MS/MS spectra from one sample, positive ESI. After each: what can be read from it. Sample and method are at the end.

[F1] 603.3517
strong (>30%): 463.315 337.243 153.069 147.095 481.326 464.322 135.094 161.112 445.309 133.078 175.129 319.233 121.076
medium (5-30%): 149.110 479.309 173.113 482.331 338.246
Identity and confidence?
Small ions: 121.076 C7H9N2+. RT 247 s.

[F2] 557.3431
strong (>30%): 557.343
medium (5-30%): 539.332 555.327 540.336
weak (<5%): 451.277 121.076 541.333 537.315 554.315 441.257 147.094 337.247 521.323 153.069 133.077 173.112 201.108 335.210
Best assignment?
Losses from the precursor: H2O to 539.332. Small ions: 121.076 C7H9N2+. RT 247 s.

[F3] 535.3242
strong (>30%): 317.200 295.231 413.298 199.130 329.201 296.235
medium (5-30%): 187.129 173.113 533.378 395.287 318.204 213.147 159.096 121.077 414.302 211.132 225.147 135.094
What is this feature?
Small ions: 121.077 C7H9N2+. RT 250 s.

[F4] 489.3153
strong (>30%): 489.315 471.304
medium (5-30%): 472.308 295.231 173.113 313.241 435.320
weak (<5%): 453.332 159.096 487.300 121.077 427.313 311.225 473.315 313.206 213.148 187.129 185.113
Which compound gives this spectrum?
Losses from the precursor: H2O to 471.304. RT 251 s.

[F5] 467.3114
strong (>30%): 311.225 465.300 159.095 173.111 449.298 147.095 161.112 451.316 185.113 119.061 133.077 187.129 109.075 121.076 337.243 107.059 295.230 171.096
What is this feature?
Small ions: 121.076 C7H9N2+, 119.061 C7H7N2+. RT 255 s.

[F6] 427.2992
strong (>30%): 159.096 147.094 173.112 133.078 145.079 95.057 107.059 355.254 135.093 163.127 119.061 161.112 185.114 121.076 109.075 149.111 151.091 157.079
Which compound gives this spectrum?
Small ions: 121.076 C7H9N2+. RT 259 s.

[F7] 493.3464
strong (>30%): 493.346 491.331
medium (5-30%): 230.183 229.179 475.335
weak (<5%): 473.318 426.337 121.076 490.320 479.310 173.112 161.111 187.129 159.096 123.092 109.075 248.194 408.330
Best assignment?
Losses from the precursor: H2O to 475.335. Small ions: 121.076 C7H9N2+. Candidate ion formulas, none certain: C28H49N2O3S+ 0.29. RT 260 s.

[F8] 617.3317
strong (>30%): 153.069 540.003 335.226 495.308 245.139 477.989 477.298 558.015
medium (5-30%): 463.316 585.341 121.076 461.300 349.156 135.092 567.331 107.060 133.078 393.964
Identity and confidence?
Small ions: 135.092 C8H11N2+, 121.076 C7H9N2+, 107.060 C6H7N2+. RT 265 s.

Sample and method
Organism: Rhodofomes cajanderi
Instrument: impact HD
Sample metadata: setting: wild collected, mushroom festival, rural; material: mushroom fruiting body tissue; extract: methanol
Study: Mount Pisgah Mushrooms 2019 Samples
MassIVE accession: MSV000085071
